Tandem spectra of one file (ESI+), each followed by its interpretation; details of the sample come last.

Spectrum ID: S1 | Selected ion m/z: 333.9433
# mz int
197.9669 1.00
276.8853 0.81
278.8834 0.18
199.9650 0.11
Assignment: Tentative composition C11H14Br2NO+. (p = 0.53). Observed at 197 s.
Fragment ions: 197.9669 C8H7BrO+•; 276.8853 C8H7Br2O+ (C3H7N lost)

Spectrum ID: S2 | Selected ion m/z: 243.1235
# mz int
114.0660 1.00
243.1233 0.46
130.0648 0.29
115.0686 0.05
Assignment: Tentative composition C13H15N4O+. (p = 0.53). Observed at 284 s.
Fragment ions: 114.0660 C4H8N3O+; 130.0648 C9H8N+; 243.1233 C13H15N4O+ (precursor)

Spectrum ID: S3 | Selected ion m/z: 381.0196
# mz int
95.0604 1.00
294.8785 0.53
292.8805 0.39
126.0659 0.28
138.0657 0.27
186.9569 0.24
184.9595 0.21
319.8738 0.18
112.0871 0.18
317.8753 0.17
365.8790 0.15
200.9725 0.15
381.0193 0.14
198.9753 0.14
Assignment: Small ions: 138.0657 C6H8N3O+, 126.0659 C5H8N3O+, 112.0871 C5H10N3+, 95.0604 C5H7N2+. Observed at 341 s.

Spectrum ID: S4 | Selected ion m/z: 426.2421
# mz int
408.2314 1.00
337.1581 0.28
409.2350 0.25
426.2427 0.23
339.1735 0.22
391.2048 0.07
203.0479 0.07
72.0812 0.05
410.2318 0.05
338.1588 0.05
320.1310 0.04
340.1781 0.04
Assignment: Tentative formulas, best first: C21H36N3O4S+ 0.28. Losses from the precursor: H2O to 408.2314. Small ions: 72.0812 C4H10N+. Observed at 352 s.

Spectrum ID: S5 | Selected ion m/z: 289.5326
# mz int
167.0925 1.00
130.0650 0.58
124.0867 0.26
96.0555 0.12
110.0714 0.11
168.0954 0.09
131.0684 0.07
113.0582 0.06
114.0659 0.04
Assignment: No confident match or formula. Observed at 308 s.

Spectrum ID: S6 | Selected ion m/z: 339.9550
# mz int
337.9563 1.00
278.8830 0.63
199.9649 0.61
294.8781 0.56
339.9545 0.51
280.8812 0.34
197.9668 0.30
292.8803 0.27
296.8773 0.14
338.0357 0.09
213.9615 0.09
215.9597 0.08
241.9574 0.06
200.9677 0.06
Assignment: Reads as inorganic or metal-containing ion. (p = 0.80). Observed at 265 s.

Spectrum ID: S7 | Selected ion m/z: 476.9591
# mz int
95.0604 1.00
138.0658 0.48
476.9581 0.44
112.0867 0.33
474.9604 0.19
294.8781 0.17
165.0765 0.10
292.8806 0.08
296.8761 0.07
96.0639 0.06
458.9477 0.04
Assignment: Small ions: 138.0658 C6H8N3O+, 112.0867 C5H10N3+, 95.0604 C5H7N2+. Observed at 318 s.

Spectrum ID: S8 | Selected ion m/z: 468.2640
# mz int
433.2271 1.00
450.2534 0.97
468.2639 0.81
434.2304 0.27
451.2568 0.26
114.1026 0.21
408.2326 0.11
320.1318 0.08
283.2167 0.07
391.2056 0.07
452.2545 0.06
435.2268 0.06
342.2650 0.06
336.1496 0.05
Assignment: Tentative formulas, best first: C30H34N3O2+ 0.22; C22H38N5O4S+ 0.14. Losses from the precursor: H2O to 450.2534, H2O + NH3 to 433.2271. Small ions: 114.1026 C5H12N3+. Observed at 366 s.

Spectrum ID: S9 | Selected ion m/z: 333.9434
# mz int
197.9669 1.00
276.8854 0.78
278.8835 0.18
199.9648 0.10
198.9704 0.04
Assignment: Tentative composition C11H14Br2NO+. (p = 0.53). Observed at 233 s.
Fragment ions: 197.9669 C8H7BrO+•; 276.8854 C8H7Br2O+ (C3H7N lost)

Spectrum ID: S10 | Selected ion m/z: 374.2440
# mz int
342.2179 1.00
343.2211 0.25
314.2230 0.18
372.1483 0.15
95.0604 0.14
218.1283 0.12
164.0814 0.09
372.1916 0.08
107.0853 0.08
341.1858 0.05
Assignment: Tentative formulas, best first: C21H32N3O3+ 0.30. Losses from the precursor: CH4O to 342.2179, C2H4O2 to 314.2230. Small ions: 107.0853 C8H11+, 95.0604 C5H7N2+. Observed at 353 s.

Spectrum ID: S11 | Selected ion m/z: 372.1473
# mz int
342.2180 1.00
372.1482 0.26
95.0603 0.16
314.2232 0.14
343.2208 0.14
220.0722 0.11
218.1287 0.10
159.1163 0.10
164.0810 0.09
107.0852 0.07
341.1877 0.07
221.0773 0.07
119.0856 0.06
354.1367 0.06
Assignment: Small ions: 119.0856 C9H11+, 107.0852 C8H11+, 95.0603 C5H7N2+. Observed at 351 s.

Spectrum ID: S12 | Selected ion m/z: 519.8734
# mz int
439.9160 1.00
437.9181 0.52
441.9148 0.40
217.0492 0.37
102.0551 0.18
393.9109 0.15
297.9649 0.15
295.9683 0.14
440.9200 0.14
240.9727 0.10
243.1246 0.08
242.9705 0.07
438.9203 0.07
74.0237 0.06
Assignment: Reads as inorganic or metal-containing ion. (p = 0.65). Observed at 289 s.

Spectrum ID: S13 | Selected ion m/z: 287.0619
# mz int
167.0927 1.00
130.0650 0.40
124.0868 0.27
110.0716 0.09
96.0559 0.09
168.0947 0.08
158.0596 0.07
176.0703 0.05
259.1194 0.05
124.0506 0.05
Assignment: Tentative formulas, best first: C9H11N4O7+ 0.13. Small ions: 130.0650 C9H8N+, 124.0506 C5H6N3O+. Observed at 311 s.

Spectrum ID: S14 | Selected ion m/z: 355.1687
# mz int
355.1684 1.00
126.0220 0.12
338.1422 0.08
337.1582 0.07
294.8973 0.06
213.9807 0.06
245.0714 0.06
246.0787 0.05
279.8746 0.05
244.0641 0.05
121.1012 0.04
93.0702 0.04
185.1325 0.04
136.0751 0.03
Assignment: Tentative formulas, best first: C17H27N2O4S+ 0.55. Under C17H27N2O4S+: fragments: 338.1422 C17H24NO4S+, 337.1582 C17H25N2O3S+, 244.0641 C10H14NO4S+, 185.1325 C14H17+, 136.0751 C8H10NO+, 126.0220 C2H8NO3S+, 121.1012 C9H13+, 93.0702 C7H9+. Losses from the precursor: NH3 to 338.1422, H2O to 337.1582. Observed at 383 s.

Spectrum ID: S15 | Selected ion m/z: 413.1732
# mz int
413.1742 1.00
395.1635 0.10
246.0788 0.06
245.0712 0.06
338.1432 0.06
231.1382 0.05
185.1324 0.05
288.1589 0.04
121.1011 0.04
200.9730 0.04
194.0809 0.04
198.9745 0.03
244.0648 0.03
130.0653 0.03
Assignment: Tentative formulas, best first: C19H29N2O6S+ 0.21. Losses from the precursor: H2O to 395.1635. Small ions: 130.0653 C9H8N+, 121.1011 C9H13+. Observed at 376 s.

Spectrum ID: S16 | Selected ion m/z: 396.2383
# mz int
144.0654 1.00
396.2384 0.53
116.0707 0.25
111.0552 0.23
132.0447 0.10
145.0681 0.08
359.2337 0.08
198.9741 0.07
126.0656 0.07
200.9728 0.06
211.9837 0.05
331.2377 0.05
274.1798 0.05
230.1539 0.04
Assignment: Tentative formulas, best first: C21H34NO6+ 0.50. Small ions: 144.0654 C6H10NO3+, 116.0707 C5H10NO2+, 111.0552 C5H7N2O+. Observed at 381 s.

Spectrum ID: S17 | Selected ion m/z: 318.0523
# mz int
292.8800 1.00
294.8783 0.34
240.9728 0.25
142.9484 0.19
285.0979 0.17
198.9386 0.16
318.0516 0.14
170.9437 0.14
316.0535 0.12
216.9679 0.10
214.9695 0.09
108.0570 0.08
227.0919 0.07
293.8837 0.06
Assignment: Reads as inorganic or metal-containing ion. (p = 0.65). Observed at 290 s.

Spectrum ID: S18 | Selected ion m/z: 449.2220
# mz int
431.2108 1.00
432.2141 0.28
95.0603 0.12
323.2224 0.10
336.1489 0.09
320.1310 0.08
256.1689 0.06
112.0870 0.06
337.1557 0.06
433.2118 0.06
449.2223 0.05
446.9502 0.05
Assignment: Tentative formulas, best first: C22H33N4O4S+ 0.10. Losses from the precursor: H2O to 431.2108. Small ions: 112.0870 C5H10N3+, 95.0603 C5H7N2+. Observed at 343 s.

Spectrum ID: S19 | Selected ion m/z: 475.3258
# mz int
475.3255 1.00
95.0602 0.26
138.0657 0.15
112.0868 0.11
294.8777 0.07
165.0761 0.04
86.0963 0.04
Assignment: Small ions: 138.0657 C6H8N3O+, 112.0868 C5H10N3+, 95.0602 C5H7N2+, 86.0963 C5H12N+. Observed at 314 s.

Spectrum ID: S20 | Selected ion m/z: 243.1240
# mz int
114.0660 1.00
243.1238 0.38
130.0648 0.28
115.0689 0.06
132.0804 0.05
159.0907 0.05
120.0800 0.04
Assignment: Tentative composition C13H15N4O+. (p = 0.53). Observed at 201 s.
Fragment ions: 114.0660 C4H8N3O+; 130.0648 C9H8N+; 132.0804 C9H10N+; 243.1238 C13H15N4O+ (precursor)

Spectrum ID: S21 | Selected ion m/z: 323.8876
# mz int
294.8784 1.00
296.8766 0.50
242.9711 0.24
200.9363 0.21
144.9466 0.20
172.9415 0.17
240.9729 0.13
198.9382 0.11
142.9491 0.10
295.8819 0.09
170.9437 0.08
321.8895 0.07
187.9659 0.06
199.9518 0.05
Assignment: Reads as inorganic or metal-containing ion. (p = 0.80). Observed at 274 s.

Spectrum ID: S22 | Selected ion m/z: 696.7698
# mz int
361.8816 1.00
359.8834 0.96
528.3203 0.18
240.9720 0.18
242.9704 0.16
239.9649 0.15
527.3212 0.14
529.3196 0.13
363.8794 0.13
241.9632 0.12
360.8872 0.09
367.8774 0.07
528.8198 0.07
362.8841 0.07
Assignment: Reads as inorganic or metal-containing ion. (p = 0.80). Observed at 292 s.

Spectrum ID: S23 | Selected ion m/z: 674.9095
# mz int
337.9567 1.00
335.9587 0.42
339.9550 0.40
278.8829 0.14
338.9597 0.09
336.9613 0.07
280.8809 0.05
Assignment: Reads as inorganic or metal-containing ion. (p = 0.80). Observed at 143 s.

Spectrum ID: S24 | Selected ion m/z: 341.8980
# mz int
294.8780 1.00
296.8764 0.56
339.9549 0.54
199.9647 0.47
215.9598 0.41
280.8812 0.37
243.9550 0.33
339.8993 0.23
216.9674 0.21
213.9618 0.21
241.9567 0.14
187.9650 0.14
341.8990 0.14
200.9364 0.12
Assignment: Reads as inorganic or metal-containing ion. (p = 0.80). Observed at 277 s.

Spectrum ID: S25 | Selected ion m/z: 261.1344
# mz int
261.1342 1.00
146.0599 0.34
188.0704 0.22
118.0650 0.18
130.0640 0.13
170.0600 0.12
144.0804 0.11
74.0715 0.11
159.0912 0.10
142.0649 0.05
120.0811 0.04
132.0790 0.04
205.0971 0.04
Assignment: Tentative formulas, best first: C13H17N4O2+ 0.12. Small ions: 159.0912 C10H11N2+, 144.0804 C10H10N+, 142.0649 C10H8N+, 120.0811 C8H10N+, 118.0650 C8H8N+, 74.0715 C2H8N3+. Observed at 248 s.

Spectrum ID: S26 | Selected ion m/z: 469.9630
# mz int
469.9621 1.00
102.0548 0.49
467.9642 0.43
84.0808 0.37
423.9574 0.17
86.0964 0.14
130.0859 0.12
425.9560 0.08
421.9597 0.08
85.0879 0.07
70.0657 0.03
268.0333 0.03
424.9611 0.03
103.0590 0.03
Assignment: Losses from the precursor: CH2O2 to 423.9574, CH4S to 421.9597. Small ions: 102.0548 C4H8NO2+, 86.0964 C5H12N+, 84.0808 C5H10N+, 70.0657 C4H8N+. Observed at 294 s.

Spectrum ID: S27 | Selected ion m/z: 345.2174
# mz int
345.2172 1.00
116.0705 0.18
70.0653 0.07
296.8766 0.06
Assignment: Tentative composition C20H29N2O3+. (p = 0.76). Observed at 385 s.
Fragment ions: 70.0653 C4H8N+; 116.0705 C5H10NO2+; 345.2172 C20H29N2O3+ (precursor)

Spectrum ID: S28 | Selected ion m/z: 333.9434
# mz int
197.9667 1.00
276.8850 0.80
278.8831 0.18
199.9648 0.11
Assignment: No annotation. Observed at 152 s.

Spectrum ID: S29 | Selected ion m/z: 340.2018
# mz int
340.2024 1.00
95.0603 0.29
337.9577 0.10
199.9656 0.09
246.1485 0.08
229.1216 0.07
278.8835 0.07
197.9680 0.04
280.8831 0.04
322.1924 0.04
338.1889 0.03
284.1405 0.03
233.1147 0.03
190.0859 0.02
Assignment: C20H26N3O2+; most likely C20H25N3O2 as [M+H]+. No structure assigned. (p = 0.84). Observed at 337 s.
Fragment ions: 95.0603 C5H7N2+; 190.0859 C11H12NO2+; 229.1216 C13H15N3O+•; 246.1485 C15H20NO2+ (C5H6N2 lost); 284.1405 C16H18N3O2+ (C4H8 lost); 322.1924 C20H24N3O+ (H2O lost); 340.2024 C20H26N3O2+ (precursor)

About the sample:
Sample origin: Verongula (sponge)
Study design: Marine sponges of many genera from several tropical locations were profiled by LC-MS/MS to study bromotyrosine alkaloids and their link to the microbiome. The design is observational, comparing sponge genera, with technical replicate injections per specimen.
This injection: material: frozen sponge tissue; method: C18 reversed phase, positive ESI, Bruker ImpactII Qq-TOF; extract: dichloromethane-methanol (1:1)
Title: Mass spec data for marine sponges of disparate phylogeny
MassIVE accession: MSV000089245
